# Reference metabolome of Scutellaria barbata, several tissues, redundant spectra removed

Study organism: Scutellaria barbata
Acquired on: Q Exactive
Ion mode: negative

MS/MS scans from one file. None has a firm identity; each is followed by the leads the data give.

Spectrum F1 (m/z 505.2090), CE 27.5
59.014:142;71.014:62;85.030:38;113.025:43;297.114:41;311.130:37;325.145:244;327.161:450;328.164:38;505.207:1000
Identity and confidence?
Neutral losses: C6H12O6 to 325.145. By mass alone: 113.025 C5H5O3-, 85.030 C4H5O2-, 71.014 C3H3O2-, 59.014 C2H3O2-. Candidate ion formulas, none certain: C27H29N4O6- (score 0.31, explains 97%).

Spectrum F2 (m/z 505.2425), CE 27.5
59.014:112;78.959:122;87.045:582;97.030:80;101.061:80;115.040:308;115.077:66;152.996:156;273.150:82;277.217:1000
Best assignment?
Tentative composition C27H37O9-.
Fragment ions: m/z 59.014 C2H3O2-; m/z 87.045 C4H7O2-; m/z 97.030 C5H5O2-; m/z 101.061 C5H9O2-; m/z 115.040 C5H7O3-; m/z 115.077 C6H11O2-; m/z 273.150 C17H21O3-; m/z 277.217 C18H29O2-

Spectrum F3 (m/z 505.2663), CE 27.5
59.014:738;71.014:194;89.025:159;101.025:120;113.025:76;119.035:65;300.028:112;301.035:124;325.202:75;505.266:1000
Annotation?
C24H41O11-; most likely C24H42O11 as [M-H]-. No structure assigned.
Fragment ions: m/z 59.014 C2H3O2-; m/z 71.014 C3H3O2-; m/z 89.025 C3H5O3-; m/z 101.025 C4H5O3-; m/z 113.025 C5H5O3-; m/z 119.035 C4H7O4-; m/z 325.202 C18H29O5-; m/z 505.266 C24H41O11- precursor

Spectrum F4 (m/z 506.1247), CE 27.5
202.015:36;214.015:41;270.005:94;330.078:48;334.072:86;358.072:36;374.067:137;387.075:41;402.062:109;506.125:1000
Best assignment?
Candidate ion formulas, none certain: C30H20NO7- (score 0.88, explains 88%). If right, neutral C30H21NO7, [M-H]-. If C30H20NO7-: main product ions: 402.062 C22H12NO7-, 374.067 C21H12NO6-, 358.072 C21H12NO5-, 334.072 C19H12NO5-, 330.078 C20H12NO4-.

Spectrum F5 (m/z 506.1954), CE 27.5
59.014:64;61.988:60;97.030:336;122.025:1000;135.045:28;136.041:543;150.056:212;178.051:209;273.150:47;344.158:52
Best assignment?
By mass alone: 97.030 C5H5O2-, 59.014 C2H3O2-.

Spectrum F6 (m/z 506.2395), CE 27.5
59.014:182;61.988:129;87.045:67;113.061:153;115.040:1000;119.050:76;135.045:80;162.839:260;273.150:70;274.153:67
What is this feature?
Tentative composition C26H36NO9-.
Fragment ions: m/z 59.014 C2H3O2-; m/z 87.045 C4H7O2-; m/z 113.061 C6H9O2-; m/z 115.040 C5H7O3-; m/z 119.050 C8H7O-; m/z 135.045 C8H7O2-; m/z 273.150 C17H21O3-

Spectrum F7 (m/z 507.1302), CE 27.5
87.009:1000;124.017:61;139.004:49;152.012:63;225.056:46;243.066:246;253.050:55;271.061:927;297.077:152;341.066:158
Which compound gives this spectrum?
Tentative composition C27H23O10-.
Fragment ions: m/z 87.009 C3H3O3-; m/z 225.056 C14H9O3-; m/z 243.066 C14H11O4-; m/z 253.050 C15H9O4-; m/z 271.061 C15H11O5-; m/z 297.077 C17H13O5-; m/z 341.066 C18H13O7-

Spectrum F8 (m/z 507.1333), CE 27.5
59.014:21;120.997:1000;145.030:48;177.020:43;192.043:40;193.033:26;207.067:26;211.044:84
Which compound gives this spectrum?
Candidate ion formulas, none certain: C24H27O10S- (score 0.39, explains 93%).

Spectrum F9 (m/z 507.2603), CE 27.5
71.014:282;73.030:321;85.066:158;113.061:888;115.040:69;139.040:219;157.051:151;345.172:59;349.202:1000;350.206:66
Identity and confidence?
Tentative composition C27H39O9-.
Fragment ions: m/z 71.014 C3H3O2-; m/z 73.030 C3H5O2-; m/z 85.066 C5H9O-; m/z 113.061 C6H9O2-; m/z 115.040 C5H7O3-; m/z 139.040 C7H7O3-; m/z 157.051 C7H9O4-; m/z 345.172 C20H25O5-; m/z 349.202 C20H29O5-

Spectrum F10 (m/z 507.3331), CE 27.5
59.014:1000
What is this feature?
Tentative composition C29H47O7-.
Fragment ions: m/z 59.014 C2H3O2-

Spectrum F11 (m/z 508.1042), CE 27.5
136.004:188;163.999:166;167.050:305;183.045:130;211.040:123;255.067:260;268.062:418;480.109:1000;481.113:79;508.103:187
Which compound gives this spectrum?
Neutral losses: CO to 480.109. Candidate ion formulas, none certain: C29H18NO8- (score 0.86, explains 96%). If right, neutral C29H19NO8, [M-H]-. If C29H18NO8-: main product ions: 480.109 C28H18NO7-, 268.062 C15H10NO4-, 255.067 C15H11O4-, 211.040 C13H7O3-, 183.045 C12H7O2-, 167.050 C12H7O-.

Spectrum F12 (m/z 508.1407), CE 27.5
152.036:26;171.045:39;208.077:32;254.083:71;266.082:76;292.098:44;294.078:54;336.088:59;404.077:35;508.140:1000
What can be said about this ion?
Candidate ion formulas, none certain: C30H22NO7- (score 0.86, explains 100%). If right, neutral C30H23NO7, [M-H]-. If C30H22NO7-: main product ions: 404.077 C22H14NO7-, 336.088 C19H14NO5-, 294.078 C17H12NO4-, 292.098 C18H14NO3-, 266.082 C16H12NO3-, 254.083 C15H12NO3-, 208.077 C14H10NO-, 171.045 C11H7O2-, 152.036 C7H6NO3-.

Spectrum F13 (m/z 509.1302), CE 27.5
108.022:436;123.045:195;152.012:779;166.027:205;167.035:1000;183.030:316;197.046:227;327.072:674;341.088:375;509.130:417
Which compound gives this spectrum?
[M-H]- of C23H26O13; a weak lead is COc1cc(C(=O)O)ccc1OC1OC(COC(=O)c2cc(OC)c(O)c(OC)c2)C(O)C(O)C1O or something close to it. Likely class: Tannins.
Chance of each structure for C23H26O13 [M-H]-: COc1cc(C(=O)O)ccc1OC1OC(COC(=O)c2cc(OC)c(O)c(OC)c2)C(O)C(O)C1O, p=0.39; something else, p=0.61
Fragment ions: m/z 108.022 C6H4O2-•; m/z 123.045 C7H7O2-; m/z 152.012 C7H4O4-•; m/z 166.027 C8H6O4-•; m/z 167.035 C8H7O4-; m/z 183.030 C8H7O5-; m/z 197.046 C9H9O5-; m/z 327.072 C14H15O9-; m/z 341.088 C15H17O9-; m/z 509.130 C23H25O13- precursor

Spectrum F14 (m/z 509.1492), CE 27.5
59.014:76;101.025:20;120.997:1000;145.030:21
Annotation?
By mass alone: 59.014 C2H3O2-. Candidate ion formulas, none certain: C26H26N2O7P- (score 0.22, explains 96%).

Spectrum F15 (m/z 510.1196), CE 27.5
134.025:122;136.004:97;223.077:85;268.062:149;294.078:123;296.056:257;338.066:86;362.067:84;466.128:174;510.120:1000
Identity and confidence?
No annotation.

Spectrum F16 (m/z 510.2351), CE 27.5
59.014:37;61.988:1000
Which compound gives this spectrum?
Candidate ion formulas, none certain: C25H36NO10- (score 0.79, explains 84%).

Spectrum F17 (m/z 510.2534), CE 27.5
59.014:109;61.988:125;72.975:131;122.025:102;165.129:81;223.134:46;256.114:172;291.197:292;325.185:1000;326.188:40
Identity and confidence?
Candidate ion formulas, none certain: C26H40NO7S- (score 0.87, explains 86%). If C26H40NO7S-: fragments: 325.185 C18H29O3S-, 291.197 C18H27O3-, 256.114 C19H14N-, 223.134 C13H19O3-, 165.129 C11H17O-, 122.025 C6H4NO2-, 72.975 C2HOS-, 59.014 C2H3O2-.

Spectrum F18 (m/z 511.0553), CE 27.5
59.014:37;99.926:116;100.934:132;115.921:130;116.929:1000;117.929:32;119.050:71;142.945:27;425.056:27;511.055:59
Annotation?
Likely inorganic or metal-containing ion.

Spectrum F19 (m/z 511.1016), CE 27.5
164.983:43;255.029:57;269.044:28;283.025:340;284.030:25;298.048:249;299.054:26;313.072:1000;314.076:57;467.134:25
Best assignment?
C23H24ClO11-; most likely C23H24O11 as [M+Cl]-. No structure assigned. Likely class: Flavonoids.
Chance of each structure for C23H24O11 [M+Cl]-: cirsimarin, COc1cc2oc(-c3ccc(OC4OC(CO)C(O)C(O)C4O)cc3)cc(=O)c2c(O)c1OC, p=0.30; linaroside, COc1ccc(-c2cc(=O)c3c(O)c(OC)c(OC4OC(CO)C(O)C(O)C4O)cc3o2)cc1, p=0.23; COc1ccccc1-c1cc(=O)c2c(O)cc(OC3OC(CO)C(O)C(O)C3O)c(OC)c2o1, p=0.05; Angeflorin, COc1ccc(-c2cc(=O)c3c(O)c(OC4OC(CO)C(O)C(O)C4O)c(OC)cc3o2)cc1, p=0.04; something else, p=0.38
Fragment ions: m/z 298.048 C16H10O6-•; m/z 313.072 C17H13O6-

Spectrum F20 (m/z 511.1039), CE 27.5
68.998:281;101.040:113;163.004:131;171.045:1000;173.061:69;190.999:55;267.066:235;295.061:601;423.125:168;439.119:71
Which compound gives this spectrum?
Tentative composition C29H19O9-.
Fragment ions: m/z 68.998 C3HO2-; m/z 101.040 C8H5-; m/z 171.045 C11H7O2-; m/z 173.061 C11H9O2-; m/z 267.066 C16H11O4-; m/z 295.061 C17H11O5-; m/z 423.125 C27H19O5-; m/z 439.119 C27H19O6-

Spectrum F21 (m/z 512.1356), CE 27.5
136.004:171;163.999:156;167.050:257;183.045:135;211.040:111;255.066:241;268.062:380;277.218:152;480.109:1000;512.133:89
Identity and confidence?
Neutral losses: CH4O to 480.109. Candidate ion formulas, none certain: C29H22NO8- (score 0.84, explains 87%). If right, neutral C29H23NO8, [M-H]-. If C29H22NO8-: fragments: 480.109 C28H18NO7-, 268.062 C15H10NO4-, 255.066 C15H11O4-, 211.040 C13H7O3-, 183.045 C12H7O2-, 167.050 C12H7O-.

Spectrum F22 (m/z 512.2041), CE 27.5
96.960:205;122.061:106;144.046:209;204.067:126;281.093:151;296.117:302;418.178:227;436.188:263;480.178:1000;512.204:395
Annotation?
Neutral losses: CH4O to 480.178. Candidate ion formulas, none certain: C26H30N3O8- (score 0.74, explains 90%). If right, neutral C26H31N3O8, [M-H]-. If C26H30N3O8-: peaks explained: 480.178 C25H26N3O7-, 436.188 C24H26N3O5-, 418.178 C24H24N3O4-, 281.093 C16H13N2O3-, 204.067 C11H10NO3-, 144.046 C9H6NO-, 122.061 C7H8NO-.

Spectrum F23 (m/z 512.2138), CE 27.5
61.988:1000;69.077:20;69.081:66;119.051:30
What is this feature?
Candidate ion formulas, none certain: C24H34NO11- (score 0.80, explains 53%).

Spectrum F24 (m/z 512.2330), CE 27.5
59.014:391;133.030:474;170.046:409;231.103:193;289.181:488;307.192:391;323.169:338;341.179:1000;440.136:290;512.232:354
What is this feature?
By mass alone: 170.046 C7H8NO4-, 59.014 C2H3O2-. Candidate ion formulas, none certain: C25H38NO8S- (score 0.36, explains 91%).

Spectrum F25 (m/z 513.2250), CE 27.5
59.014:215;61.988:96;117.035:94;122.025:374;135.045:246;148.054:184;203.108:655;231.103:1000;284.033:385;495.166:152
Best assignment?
By mass alone: 59.014 C2H3O2-. Candidate ion formulas, none certain: C27H33N2O8- (score 0.24, explains 95%).

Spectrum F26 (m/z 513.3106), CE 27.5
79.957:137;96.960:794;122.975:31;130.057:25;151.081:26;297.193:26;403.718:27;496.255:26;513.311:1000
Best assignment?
[M-H]- of C24H50O9S; a weak lead is CCCCCCCCCCCCCCOCCOCCOCCOCCOCCOS(=O)(=O)O or something close to it. Likely class: Organic sulfuric acids and derivatives.
Chance of each structure for C24H50O9S [M-H]-: CCCCCCCCCCCCCCOCCOCCOCCOCCOCCOS(=O)(=O)O, p=0.26; CCCCCCCCCCCCOCC(C)OCC(C)OCCOCCOCCOS(=O)(=O)O (in silico), p=0.04; something else, p=0.70
Fragment ions: m/z 96.960 HO4S-; m/z 513.311 C24H49O9S- precursor

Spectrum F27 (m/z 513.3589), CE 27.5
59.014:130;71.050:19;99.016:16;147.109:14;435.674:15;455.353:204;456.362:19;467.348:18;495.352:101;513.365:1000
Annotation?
By mass alone: 71.050 C4H7O-, 59.014 C2H3O2-.

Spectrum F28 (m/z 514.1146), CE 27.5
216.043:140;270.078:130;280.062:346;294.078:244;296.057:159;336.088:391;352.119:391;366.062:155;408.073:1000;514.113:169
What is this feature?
Candidate ion formulas, none certain: C28H20NO9- (score 0.88, explains 96%). If right, neutral C28H21NO9, [M-H]-. If C28H20NO9-: assigned ions: 408.073 C21H14NO8-, 366.062 C19H12NO7-, 336.088 C19H14NO5-, 296.057 C16H10NO5-, 294.078 C17H12NO4-, 280.062 C16H10NO4-, 270.078 C15H12NO4-.

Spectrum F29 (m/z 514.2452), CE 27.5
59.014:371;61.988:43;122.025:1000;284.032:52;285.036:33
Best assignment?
Tentative composition C28H36NO8-.
Fragment ions: m/z 59.014 C2H3O2-; m/z 122.025 C6H4NO2-

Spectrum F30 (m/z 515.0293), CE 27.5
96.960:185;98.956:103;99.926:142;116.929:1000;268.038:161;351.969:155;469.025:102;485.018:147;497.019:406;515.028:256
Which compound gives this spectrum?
Neutral losses: H2O to 497.019, CH2O to 485.018, CH2O2 to 469.025.

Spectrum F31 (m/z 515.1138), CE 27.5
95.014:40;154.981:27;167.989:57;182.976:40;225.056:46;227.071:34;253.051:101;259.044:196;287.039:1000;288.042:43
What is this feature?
Candidate ion formulas, none certain: C24H23N2O9S- (score 0.13, explains 100%).

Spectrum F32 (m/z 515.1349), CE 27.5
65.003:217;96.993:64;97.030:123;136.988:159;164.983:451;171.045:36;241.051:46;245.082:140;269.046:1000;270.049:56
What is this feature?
C29H23O9-; most likely C29H24O9 as [M-H]-. No structure assigned.
Fragment ions: m/z 65.003 C4HO-; m/z 96.993 C4HO3-; m/z 97.030 C5H5O2-; m/z 241.051 C14H9O4-; m/z 245.082 C14H13O4-; m/z 269.046 C15H9O5-

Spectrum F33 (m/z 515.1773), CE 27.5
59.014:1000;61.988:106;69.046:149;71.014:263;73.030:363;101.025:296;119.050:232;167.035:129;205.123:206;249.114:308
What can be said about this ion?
Tentative composition C23H31O13-.
Fragment ions: m/z 59.014 C2H3O2-; m/z 71.014 C3H3O2-; m/z 73.030 C3H5O2-; m/z 101.025 C4H5O3-; m/z 119.050 C8H7O-; m/z 167.035 C8H7O4-; m/z 205.123 C13H17O2-; m/z 249.114 C14H17O4-

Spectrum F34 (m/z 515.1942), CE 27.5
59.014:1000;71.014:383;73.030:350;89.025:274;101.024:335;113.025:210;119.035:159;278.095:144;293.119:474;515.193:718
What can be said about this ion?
By mass alone: 119.035 C4H7O4-, 113.025 C5H5O3-, 101.024 C4H5O3-, 89.025 C3H5O3-, 73.030 C3H5O2-, 71.014 C3H3O2-, 59.014 C2H3O2-. Often a marker: 113.025 (hexuronic acid or hexose fragment), 89.025 (lactate); isomers are possible. Candidate ion formulas, none certain: C27H31O10- (score 0.27, explains 93%).
